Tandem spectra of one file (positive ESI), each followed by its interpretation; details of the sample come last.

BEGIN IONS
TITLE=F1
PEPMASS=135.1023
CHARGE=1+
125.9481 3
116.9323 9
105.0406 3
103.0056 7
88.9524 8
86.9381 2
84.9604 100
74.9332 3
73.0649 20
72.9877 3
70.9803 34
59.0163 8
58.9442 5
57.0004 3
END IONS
Best ion formula, uncertain: C6H15O3+. Some main peaks are unassigned, so the spectrum may be mixed. Observed at 332 s.

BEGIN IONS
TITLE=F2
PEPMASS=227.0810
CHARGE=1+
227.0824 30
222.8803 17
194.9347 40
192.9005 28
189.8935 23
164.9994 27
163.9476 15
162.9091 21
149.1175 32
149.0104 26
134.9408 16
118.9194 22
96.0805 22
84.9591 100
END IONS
Best ion formula, uncertain: C11H12N2NaO2+. This scan alone may not settle the call. Some main peaks are unassigned, so the spectrum may be mixed. Observed at 332 s.

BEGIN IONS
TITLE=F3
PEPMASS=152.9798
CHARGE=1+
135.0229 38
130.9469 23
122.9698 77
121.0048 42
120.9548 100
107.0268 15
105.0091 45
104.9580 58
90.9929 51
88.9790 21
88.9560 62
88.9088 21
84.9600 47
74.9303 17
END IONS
Likely inorganic or metal-containing ion. Confidence 0.80. Observed at 333 s.

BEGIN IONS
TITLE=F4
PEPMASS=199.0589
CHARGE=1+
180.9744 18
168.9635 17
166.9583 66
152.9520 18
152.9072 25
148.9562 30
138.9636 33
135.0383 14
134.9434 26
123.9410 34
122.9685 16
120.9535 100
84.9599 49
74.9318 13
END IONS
No annotation. Observed at 332 s.

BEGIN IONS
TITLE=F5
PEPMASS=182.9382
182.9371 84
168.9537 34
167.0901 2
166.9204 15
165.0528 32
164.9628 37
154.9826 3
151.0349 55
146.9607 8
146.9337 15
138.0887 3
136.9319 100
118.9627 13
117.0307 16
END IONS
Best ion formula, uncertain: C5H2ClNaO2P+. Observed at 336 s.

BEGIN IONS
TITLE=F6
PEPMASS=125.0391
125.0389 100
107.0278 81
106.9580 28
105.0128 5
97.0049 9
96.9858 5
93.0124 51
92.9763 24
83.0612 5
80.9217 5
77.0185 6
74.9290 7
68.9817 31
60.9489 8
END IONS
Reads as aluminium adduct ion (AlC2H10O4+). Confidence 0.79. Observed at 336 s.

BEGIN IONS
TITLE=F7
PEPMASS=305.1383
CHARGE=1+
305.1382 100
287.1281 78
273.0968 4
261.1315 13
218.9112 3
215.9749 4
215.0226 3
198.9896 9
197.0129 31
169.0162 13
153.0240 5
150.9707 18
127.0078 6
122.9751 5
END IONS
Best ion formula, uncertain: C17H21O5+. Observed at 335 s.

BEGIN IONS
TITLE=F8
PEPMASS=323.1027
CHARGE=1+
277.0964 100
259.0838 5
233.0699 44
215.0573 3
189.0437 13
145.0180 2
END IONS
Likely metal adduct ion. Confidence 0.70. Observed at 334 s.

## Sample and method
Species: Mus musculus
Mass spectrometer: 6545 Q-TOF LC/MS
Sample: treatment: LPS ARDS plus IL4 engineered EVs; latitude and longitude as deposited: 40.00 N, 83.02 W; material: bronchoalveolar lavage fluid; extract: chloroform-methanol-water (1:3:1); health: ARDS model
Data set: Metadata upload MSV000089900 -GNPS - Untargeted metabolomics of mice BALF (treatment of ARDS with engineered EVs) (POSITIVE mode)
Tags: BALF, Mouse, ARDS, Extracellular vesicles
